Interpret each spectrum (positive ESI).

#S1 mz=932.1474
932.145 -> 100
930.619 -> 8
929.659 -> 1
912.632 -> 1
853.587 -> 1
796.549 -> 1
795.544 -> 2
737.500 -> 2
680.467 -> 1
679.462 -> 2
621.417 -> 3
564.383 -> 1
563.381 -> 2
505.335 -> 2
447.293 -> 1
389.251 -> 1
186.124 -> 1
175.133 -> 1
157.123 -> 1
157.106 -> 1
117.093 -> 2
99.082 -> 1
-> Small ions: 157.123 C9H17O2+. tR 11.3 min.

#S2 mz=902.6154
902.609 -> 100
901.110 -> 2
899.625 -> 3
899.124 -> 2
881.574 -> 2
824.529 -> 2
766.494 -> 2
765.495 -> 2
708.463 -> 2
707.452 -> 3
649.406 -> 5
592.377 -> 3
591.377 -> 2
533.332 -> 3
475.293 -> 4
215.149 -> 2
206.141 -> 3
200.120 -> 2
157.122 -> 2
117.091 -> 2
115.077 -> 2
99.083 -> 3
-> Small ions: 117.091 C6H13O2+. tR 11.1 min.

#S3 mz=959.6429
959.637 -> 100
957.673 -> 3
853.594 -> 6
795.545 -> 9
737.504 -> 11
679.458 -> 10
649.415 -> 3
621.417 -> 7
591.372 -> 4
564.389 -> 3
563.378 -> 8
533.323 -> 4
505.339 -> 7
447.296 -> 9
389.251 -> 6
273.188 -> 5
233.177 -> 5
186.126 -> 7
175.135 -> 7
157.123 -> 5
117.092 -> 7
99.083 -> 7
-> Small ions: 157.123 C9H17O2+, 117.092 C6H13O2+. tR 11.5 min.

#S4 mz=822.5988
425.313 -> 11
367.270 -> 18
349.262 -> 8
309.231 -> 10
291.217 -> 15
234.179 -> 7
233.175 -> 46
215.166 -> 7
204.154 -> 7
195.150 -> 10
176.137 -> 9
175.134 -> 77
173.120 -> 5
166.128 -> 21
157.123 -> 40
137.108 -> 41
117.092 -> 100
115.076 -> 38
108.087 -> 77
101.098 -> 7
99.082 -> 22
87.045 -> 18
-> Small ions: 137.108 C8H13N2+, 115.076 C6H11O2+. tR 10.6 min.

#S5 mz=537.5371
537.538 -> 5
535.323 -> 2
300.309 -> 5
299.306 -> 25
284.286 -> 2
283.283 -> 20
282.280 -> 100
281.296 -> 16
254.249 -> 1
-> [M+H]+ of C34H68N2O2; a weak lead is N-[2-(hexadecanoylamino)ethyl]hexadecanamide, CCCCCCCCCCCCCCCC(=O)NCCNC(=O)CCCCCCCCCCCCCCC or something close to it. Likely class: Fatty Acyls. tR 11.9 min.
Annotated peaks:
- 537.538 precursor
- 299.306 C18H39N2O+
- 282.280 C18H36NO+
- 281.296 C18H37N2+
Ranked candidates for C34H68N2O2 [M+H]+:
- N-[2-(hexadecanoylamino)ethyl]hexadecanamide, CCCCCCCCCCCCCCCC(=O)NCCNC(=O)CCCCCCCCCCCCCCC, p=0.68
- other, p=0.32

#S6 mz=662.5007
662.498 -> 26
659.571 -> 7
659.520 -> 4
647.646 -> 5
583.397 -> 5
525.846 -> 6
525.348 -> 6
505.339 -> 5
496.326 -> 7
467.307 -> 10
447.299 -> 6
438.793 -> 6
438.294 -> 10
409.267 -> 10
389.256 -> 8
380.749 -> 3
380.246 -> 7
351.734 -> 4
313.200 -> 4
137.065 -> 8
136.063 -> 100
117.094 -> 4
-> Ion formula probably C40H64N5O3+. tR 11.6 min.
Annotated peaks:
- 662.498 precursor
- 496.326 C28H42N5O3+
- 447.299 C29H39N2O2+
- 389.256 C21H33N4O3+
- 136.063 C5H6N5+
Ranked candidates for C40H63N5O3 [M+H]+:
- adenosylhopane, CC(CCC1OC(n2cnc3c(N)ncnc32)C(O)C1O)C1CCC2(C)C1CCC1(C)C2CCC2C3(C)CCCC(C)(C)C3CCC21C, p=0.39
- CC(CCC1OC(n2cnc3c(N)ncnc32)C(O)C1O)C1CC2CCC3(C)C(CCC4C5(C)CCCC(C)(C)C5CCC43C)C2(C)C1, p=0.05
- other, p=0.56

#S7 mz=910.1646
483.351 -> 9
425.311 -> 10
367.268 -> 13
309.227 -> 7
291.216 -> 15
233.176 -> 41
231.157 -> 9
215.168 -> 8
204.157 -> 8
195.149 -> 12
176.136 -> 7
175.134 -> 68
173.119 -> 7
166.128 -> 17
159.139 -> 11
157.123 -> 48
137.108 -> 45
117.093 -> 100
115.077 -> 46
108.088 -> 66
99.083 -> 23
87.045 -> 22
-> Small ions: 159.139 C9H19O2+, 157.123 C9H17O2+, 137.108 C8H13N2+, 87.045 C4H7O2+. tR 11.2 min.

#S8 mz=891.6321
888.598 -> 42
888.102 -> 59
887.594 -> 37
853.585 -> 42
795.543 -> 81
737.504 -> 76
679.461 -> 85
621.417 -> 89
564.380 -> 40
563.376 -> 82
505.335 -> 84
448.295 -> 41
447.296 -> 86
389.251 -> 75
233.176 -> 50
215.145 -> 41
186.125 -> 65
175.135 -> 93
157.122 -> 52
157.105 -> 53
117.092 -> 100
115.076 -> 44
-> Small ions: 117.092 C6H13O2+, 115.076 C6H11O2+. tR 10.9 min.

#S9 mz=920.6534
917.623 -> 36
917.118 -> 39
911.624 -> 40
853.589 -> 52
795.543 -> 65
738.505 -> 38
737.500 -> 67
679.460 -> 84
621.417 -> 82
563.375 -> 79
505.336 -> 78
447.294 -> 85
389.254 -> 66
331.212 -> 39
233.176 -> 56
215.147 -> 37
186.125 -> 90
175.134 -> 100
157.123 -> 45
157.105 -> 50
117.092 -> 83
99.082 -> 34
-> Small ions: 157.123 C9H17O2+, 117.092 C6H13O2+. tR 11.2 min.

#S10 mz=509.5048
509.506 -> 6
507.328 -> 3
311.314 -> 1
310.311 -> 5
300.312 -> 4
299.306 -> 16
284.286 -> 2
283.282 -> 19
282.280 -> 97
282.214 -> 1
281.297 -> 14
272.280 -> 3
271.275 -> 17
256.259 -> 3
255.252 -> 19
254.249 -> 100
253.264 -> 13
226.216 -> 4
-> [M+H]+ of C32H64N2O2; a weak lead is N-[2-(tetradecanoylamino)ethyl]hexadecanamide, CCCCCCCCCCCCCCCC(=O)NCCNC(=O)CCCCCCCCCCCCC or something close to it. Likely class: Fatty Acyls. tR 11.1 min.
Annotated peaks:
- 509.506 precursor
- 310.311 C20H40NO+
- 299.306 C18H39N2O+
- 282.280 C18H36NO+
- 281.297 C18H37N2+
- 271.275 C16H35N2O+
- 254.249 C16H32NO+
- 253.264 C16H33N2+
- 226.216 C14H28NO+
Ranked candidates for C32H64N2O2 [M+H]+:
- N-[2-(tetradecanoylamino)ethyl]hexadecanamide, CCCCCCCCCCCCCCCC(=O)NCCNC(=O)CCCCCCCCCCCCC, p=0.50
- other, p=0.50

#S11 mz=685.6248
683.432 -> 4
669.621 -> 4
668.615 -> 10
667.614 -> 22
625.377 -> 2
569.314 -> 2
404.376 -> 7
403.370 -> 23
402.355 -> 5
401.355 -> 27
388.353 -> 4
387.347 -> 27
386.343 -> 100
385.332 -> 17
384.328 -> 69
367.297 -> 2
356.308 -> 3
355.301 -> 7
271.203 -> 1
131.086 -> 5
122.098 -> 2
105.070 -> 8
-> Ion formula probably C44H81N2O3+. tR 11.1 min.
Annotated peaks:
- 667.614 C44H79N2O2+ (H2O lost)
- 403.370 C26H47N2O+
- 386.343 C26H44NO+
- 384.328 C26H42NO+
- 355.301 C25H39O+
- 131.086 C10H11+
- 105.070 C8H9+
Ranked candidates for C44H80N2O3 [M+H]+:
- CCCCCCCCCCCCCCCCCC(=O)NCc1cccc(CNC(=O)CCCCCCCCCCC(O)CCCCCC)c1, p=0.26
- other, p=0.74

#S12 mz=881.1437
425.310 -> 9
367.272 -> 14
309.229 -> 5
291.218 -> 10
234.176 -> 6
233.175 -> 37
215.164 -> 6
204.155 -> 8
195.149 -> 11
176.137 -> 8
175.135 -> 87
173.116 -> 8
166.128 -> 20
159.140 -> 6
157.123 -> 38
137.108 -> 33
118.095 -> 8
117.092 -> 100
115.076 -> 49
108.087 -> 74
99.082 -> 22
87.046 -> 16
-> Small ions: 157.123 C9H17O2+, 137.108 C8H13N2+, 117.092 C6H13O2+, 115.076 C6H11O2+. tR 11.0 min.

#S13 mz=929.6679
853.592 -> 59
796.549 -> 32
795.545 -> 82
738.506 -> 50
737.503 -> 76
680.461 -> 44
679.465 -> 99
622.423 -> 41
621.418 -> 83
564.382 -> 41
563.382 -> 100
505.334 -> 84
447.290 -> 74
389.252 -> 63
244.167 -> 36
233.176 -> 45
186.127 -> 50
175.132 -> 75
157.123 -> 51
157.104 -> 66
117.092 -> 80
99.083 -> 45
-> Small ions: 157.123 C9H17O2+, 117.092 C6H13O2+. tR 11.3 min.

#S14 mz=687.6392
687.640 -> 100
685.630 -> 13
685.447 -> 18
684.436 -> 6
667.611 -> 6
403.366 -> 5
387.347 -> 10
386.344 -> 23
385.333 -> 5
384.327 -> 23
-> Ion formula C42H84N2NaO3+; adduct and structure open. This ion alone may not settle the call. tR 11.4 min.

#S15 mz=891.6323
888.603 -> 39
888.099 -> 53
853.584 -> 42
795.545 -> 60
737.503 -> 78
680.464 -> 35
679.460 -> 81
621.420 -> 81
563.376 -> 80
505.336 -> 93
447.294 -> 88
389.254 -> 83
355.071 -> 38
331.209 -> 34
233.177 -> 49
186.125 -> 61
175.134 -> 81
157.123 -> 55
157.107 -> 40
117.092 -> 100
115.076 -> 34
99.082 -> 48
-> Small ions: 157.123 C9H17O2+, 115.076 C6H11O2+. tR 11.0 min.

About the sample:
Acquired on: maXis
Run type: blank
Method: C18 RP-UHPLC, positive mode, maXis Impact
Data set: GFOP - Food - Plate12 fruit vegetable
Tags: Global FoodOmics, food, fruit, vegetable, GFOP, metabolome
MassIVE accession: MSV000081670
